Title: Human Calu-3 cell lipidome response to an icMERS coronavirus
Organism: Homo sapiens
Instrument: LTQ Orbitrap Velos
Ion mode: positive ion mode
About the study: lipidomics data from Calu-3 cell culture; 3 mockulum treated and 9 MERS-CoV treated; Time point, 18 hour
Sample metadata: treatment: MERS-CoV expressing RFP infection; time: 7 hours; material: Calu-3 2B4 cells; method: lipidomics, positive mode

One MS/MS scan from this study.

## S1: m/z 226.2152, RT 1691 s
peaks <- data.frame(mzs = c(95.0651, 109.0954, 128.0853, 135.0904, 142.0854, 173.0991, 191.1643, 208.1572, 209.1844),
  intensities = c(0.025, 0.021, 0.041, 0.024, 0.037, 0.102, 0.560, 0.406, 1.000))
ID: The ion is C14H28NO+. This scan alone may not settle the call. Some main peaks are unassigned, so the spectrum may be mixed.
